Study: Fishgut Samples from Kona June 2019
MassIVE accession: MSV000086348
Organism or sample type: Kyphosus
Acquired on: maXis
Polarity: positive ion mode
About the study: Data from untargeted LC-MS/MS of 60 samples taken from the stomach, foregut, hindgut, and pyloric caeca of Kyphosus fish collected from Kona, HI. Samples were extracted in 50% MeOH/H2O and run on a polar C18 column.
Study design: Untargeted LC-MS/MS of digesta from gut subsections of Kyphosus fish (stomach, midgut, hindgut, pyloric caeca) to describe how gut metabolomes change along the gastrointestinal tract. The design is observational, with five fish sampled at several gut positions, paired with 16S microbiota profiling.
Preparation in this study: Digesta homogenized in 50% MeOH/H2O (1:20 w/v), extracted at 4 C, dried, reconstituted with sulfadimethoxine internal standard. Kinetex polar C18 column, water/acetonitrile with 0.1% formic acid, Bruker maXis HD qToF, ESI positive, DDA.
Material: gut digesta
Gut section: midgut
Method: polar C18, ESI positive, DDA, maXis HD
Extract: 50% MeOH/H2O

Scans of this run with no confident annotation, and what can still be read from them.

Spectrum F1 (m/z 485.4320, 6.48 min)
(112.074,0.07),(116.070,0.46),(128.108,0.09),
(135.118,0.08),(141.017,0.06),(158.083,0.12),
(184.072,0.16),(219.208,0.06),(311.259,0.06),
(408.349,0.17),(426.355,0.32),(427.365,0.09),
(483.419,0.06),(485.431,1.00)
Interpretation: Low-mass fragments fit 135.118 C10H15+, 128.108 C7H14NO+.

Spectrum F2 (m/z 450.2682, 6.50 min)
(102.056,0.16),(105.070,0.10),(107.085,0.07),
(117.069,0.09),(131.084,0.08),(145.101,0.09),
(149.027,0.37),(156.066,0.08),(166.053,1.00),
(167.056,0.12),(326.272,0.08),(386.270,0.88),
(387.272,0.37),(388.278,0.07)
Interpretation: Likely formula C25H39NO4S ([M+H]+, ion C25H40NO4S+).

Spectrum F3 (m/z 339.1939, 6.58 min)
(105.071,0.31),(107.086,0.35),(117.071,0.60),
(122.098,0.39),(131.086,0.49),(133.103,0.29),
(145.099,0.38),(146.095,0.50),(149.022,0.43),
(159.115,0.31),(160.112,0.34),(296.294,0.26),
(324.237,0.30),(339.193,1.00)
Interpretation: Ion formula probably C20H28NaO3+.

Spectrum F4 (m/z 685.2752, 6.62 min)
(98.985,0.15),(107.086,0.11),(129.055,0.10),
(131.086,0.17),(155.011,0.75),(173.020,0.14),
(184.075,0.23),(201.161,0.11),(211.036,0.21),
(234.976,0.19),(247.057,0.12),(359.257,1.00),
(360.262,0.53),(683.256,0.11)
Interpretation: Low-mass fragments fit 131.086 C10H11+, 129.055 C6H9O3+, 107.086 C8H11+.

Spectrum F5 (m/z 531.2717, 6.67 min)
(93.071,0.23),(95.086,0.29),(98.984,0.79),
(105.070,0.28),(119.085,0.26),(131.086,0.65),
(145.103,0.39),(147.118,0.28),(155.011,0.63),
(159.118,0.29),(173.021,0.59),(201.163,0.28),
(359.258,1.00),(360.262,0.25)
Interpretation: Tentatively the lipid LPG 20:5 (C26H43O9P, [M+H]+).
Peak formulas, by exact mass: m/z 359.258 C23H35O3+ loss of C3H9O6P | m/z 173.021 C3H10O6P+ | m/z 159.118 C12H15+ | m/z 155.011 C3H8O5P+ | m/z 147.118 C11H15+ | m/z 145.103 C11H13+ | m/z 131.086 C10H11+ | m/z 119.085 C9H11+ | m/z 105.070 C8H9+ | m/z 98.984 H4O4P+ | m/z 95.086 C7H11+ | m/z 93.071 C7H9+

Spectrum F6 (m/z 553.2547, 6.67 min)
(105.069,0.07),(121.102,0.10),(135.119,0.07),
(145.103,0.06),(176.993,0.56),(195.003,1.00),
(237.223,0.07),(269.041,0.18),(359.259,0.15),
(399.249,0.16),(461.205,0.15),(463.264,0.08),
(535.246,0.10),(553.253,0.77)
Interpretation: Likely the lipid LPG 20:5 (C26H43O9P, [M+Na]+).
Peak formulas, by exact mass: m/z 553.253 precursor | m/z 535.246 C26H41NaO8P+ loss of H2O | m/z 269.041 C6H15NaO8P+ | m/z 237.223 C16H29O+ | m/z 195.003 C3H9NaO6P+ | m/z 176.993 C3H7NaO5P+ | m/z 121.102 C9H13+ | m/z 105.069 C8H9+

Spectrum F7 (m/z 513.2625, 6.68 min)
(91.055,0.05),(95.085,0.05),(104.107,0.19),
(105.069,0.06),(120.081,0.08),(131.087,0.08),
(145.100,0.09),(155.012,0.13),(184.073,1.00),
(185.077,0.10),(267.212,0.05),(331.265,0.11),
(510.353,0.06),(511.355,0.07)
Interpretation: Low-mass fragments fit 131.087 C10H11+, 120.081 C8H10N+, 104.107 C5H14NO+, 91.055 C7H7+. Possible markers: 104.107 (choline).

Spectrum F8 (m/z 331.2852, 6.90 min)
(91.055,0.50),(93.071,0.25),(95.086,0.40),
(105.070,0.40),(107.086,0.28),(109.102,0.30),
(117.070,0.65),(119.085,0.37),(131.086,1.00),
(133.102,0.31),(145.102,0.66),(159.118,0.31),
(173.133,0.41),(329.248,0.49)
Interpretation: Likely the lipid MG 16:0 (C19H38O4, [M+H]+). This scan alone may not settle the call.
Peak formulas, by exact mass: m/z 173.133 C13H17+ loss of C6H22O4 | m/z 159.118 C12H15+ loss of C7H24O4 | m/z 145.102 C11H13+ loss of C8H26O4 | m/z 133.102 C10H13+ loss of C9H26O4 | m/z 131.086 C10H11+ | m/z 119.085 C9H11+ | m/z 117.070 C9H9+ | m/z 109.102 C8H13+ | m/z 107.086 C8H11+ | m/z 105.070 C8H9+ | m/z 95.086 C7H11+ | m/z 91.055 C7H7+

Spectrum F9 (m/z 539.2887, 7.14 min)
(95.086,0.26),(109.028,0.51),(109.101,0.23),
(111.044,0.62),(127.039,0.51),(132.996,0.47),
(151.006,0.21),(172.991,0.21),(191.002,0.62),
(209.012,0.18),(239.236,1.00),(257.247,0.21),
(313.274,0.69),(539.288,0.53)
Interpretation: Ion formula C25H47O10S+; adduct and structure open. This ion alone may not settle the call.
Peak formulas, by exact mass: m/z 539.288 precursor | m/z 313.274 C19H37O3+ | m/z 209.012 C6H9O6S+ | m/z 191.002 C6H7O5S+ | m/z 172.991 C6H5O4S+ | m/z 151.006 C4H7O4S+ | m/z 132.996 C4H5O3S+ | m/z 127.039 C6H7O3+ | m/z 111.044 C6H7O2+ | m/z 109.101 C8H13+ | m/z 109.028 C6H5O2+ | m/z 95.086 C7H11+

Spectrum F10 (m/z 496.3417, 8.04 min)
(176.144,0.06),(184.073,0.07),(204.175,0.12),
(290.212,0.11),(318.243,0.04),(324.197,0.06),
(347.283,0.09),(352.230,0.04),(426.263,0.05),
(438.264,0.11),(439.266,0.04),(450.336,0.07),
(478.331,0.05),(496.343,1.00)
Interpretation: Ion formula probably C24H51NO7P+. This scan alone may not settle the call.
Peak formulas, by exact mass: m/z 496.343 precursor | m/z 478.331 C24H49NO6P+ loss of H2O | m/z 450.336 C23H49NO5P+ loss of CH2O2 | m/z 438.264 C20H41NO7P+ loss of C4H10 | m/z 426.263 C19H41NO7P+ loss of C5H10 | m/z 347.283 C22H37NO2+• | m/z 204.175 C14H22N+ | m/z 184.073 C5H15NO4P+ | m/z 176.144 C12H18N+

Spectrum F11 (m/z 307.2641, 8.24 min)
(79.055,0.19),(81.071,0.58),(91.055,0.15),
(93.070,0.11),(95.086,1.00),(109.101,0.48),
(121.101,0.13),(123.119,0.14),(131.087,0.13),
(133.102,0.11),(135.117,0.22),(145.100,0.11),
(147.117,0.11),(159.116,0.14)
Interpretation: Likely formula C20H34O2 ([M+H]+, ion C20H35O2+).
Peak formulas, by exact mass: m/z 147.117 C11H15+ loss of C9H20O2 | m/z 135.117 C10H15+ loss of C10H20O2 | m/z 133.102 C10H13+ loss of C10H22O2 | m/z 131.087 C10H11+ loss of C10H24O2 | m/z 121.101 C9H13+ loss of C11H22O2 | m/z 109.101 C8H13+ loss of C12H22O2 | m/z 95.086 C7H11+ | m/z 93.070 C7H9+ | m/z 91.055 C7H7+ | m/z 81.071 C6H9+ | m/z 79.055 C6H7+

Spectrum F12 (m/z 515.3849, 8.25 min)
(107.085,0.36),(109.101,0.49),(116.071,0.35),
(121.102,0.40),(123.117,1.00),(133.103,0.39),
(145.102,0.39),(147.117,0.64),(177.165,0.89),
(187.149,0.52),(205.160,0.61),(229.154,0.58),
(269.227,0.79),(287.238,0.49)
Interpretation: Formula candidates: C31H51N2O4+, score 0.54. Under C31H51N2O4+: fragment formulas: 287.238 C20H31O+, 269.227 C20H29+, 229.154 C11H21N2O3+, 205.160 C14H21O+, 187.149 C14H19+, 177.165 C13H21+, 147.117 C11H15+, 145.102 C11H13+, 123.117 C9H15+, 121.102 C9H13+, 116.071 C5H10NO2+, 109.101 C8H13+, 107.085 C8H11+.

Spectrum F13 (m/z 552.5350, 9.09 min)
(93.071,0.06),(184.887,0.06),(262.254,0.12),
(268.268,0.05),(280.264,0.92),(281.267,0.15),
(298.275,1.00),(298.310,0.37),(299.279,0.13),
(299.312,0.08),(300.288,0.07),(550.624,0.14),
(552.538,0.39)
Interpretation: Likely the lipid Cer 35:1;O2 (C35H69NO3, [M+H]+).
Peak formulas, by exact mass: m/z 552.538 precursor | m/z 298.310 C19H40NO+ | m/z 298.275 C18H36NO2+ | m/z 280.264 C18H34NO+ | m/z 262.254 C18H32N+

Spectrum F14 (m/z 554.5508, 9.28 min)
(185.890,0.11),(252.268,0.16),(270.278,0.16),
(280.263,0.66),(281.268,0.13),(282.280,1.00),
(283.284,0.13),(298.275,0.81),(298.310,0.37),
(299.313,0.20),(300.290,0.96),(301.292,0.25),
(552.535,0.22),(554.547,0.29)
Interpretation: Ion formula probably C35H72NO3+.
Peak formulas, by exact mass: m/z 554.547 precursor | m/z 300.290 C18H38NO2+ | m/z 298.310 C19H40NO+ | m/z 298.275 C18H36NO2+ | m/z 282.280 C18H36NO+ | m/z 252.268 C17H34N+

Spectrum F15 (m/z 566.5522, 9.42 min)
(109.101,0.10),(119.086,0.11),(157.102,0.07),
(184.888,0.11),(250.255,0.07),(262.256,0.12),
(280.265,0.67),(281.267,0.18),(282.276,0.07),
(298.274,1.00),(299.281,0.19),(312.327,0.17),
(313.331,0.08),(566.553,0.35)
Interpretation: Ion formula probably C36H72NO3+. This ion alone may not settle the call.
Peak formulas, by exact mass: m/z 566.553 precursor | m/z 312.327 C20H42NO+ | m/z 298.274 C18H36NO2+ | m/z 280.265 C18H34NO+ | m/z 157.102 C12H13+ | m/z 119.086 C9H11+ | m/z 109.101 C8H13+

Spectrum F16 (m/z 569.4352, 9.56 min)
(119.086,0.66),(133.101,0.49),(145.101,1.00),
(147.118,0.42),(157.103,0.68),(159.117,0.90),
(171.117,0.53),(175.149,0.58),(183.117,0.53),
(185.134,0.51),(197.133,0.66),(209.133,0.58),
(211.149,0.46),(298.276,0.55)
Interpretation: Likely Zeaxanthin, CC(C=CC=C(C)C=CC1=C(C)CC(O)CC1(C)C)=CC=CC=C(C)C=CC=C(C)C=CC1=C(C)CC(O)CC1(C)C or a close isomer (C40H56O2, [M+H]+).
Possible structures for C40H56O2 [M+H]+ (probability): Zeaxanthin, CC(C=CC=C(C)C=CC1=C(C)CC(O)CC1(C)C)=CC=CC=C(C)C=CC=C(C)C=CC1=C(C)CC(O)CC1(C)C 0.40 | Isozeaxanthin, CC(C=CC=C(C)C=CC1=C(C)C(O)CCC1(C)C)=CC=CC=C(C)C=CC=C(C)C=CC1=C(C)C(O)CCC1(C)C 0.03 | something else 0.57
Peak formulas, by exact mass: m/z 211.149 C16H19+ | m/z 209.133 C16H17+ | m/z 197.133 C15H17+ | m/z 185.134 C14H17+ | m/z 183.117 C14H15+ | m/z 175.149 C13H19+ | m/z 171.117 C13H15+ | m/z 159.117 C12H15+ | m/z 157.103 C12H13+ | m/z 147.118 C11H15+ | m/z 145.101 C11H13+ | m/z 133.101 C10H13+ | m/z 119.086 C9H11+

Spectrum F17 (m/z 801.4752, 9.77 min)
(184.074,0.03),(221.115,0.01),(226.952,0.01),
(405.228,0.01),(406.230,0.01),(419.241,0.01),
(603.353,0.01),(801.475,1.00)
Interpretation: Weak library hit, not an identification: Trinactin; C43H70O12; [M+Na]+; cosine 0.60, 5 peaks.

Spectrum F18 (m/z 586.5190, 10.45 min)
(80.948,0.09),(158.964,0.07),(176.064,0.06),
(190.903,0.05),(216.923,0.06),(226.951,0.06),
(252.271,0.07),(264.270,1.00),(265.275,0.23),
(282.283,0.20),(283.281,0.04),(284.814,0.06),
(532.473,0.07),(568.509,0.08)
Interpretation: Formula candidates: C38H68NO3+, score 0.78. Top candidate: [M+H]+ of C38H67NO3. Under C38H68NO3+: fragment formulas: 568.509 C38H66NO2+, 532.473 C34H62NO3+, 264.270 C18H34N+.

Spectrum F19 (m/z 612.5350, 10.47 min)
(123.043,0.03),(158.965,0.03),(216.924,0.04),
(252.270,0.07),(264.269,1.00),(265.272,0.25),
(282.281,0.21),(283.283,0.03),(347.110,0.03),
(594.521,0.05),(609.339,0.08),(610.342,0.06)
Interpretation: Formula candidates: C40H70NO3+, score 0.76. Top candidate: [M+H]+ of C40H69NO3. Under C40H70NO3+: fragments: 282.281 C18H36NO+, 264.269 C18H34N+, 252.270 C17H34N+.

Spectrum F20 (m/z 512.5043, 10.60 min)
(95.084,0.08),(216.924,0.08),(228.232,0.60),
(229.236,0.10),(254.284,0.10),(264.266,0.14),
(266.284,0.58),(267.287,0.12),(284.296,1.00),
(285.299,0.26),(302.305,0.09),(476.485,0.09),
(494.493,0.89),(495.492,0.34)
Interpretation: Tentatively the lipid Cer 32:0;O2 (C32H65NO3, [M+H]+). This scan alone may not settle the call.
Peak formulas, by exact mass: m/z 494.493 C32H64NO2+ loss of H2O | m/z 476.485 C32H62NO+ loss of 2 H2O | m/z 302.305 C18H40NO2+ | m/z 284.296 C18H38NO+ | m/z 254.284 C17H36N+ | m/z 228.232 C14H30NO+

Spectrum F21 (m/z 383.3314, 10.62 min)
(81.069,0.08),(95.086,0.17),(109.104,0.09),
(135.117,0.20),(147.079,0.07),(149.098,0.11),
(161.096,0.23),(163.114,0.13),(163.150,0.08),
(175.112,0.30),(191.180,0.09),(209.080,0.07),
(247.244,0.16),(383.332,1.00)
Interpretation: [M+H]+ of C27H42O; best candidate, uncertain: CC(C)CCCC(C)C1CCC2C3=CC=C4CC(=O)CCC4(C)C3CCC21C.
Possible structures for C27H42O [M+H]+ (probability): CC(C)CCCC(C)C1CCC2C3=CC=C4CC(=O)CCC4(C)C3CCC21C 0.64 | 3,5-cholestadien-7-one, CC(C)CCCC(C)C1CCC2C3C(=O)C=C4C=CCCC4(C)C3CCC12C 0.10 | something else 0.26
Peak formulas, by exact mass: m/z 383.332 precursor | m/z 247.244 C18H31+ loss of C9H12O | m/z 191.180 C14H23+ loss of C13H20O | m/z 175.112 C12H15O+ | m/z 161.096 C11H13O+ | m/z 135.117 C10H15+ | m/z 95.086 C7H11+

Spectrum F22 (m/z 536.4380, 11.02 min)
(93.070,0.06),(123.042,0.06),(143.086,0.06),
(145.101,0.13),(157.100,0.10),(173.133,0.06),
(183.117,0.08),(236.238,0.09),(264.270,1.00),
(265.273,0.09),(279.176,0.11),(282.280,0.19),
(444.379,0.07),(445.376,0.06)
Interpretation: Low-mass fragments fit 173.133 C13H17+, 145.101 C11H13+, 143.086 C11H11+, 93.070 C7H9+.

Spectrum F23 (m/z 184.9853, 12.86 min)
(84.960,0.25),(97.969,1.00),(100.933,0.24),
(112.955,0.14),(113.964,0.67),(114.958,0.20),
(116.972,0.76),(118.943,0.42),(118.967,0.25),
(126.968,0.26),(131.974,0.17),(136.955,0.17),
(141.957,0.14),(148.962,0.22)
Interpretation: Reads as inorganic or metal-containing ion.
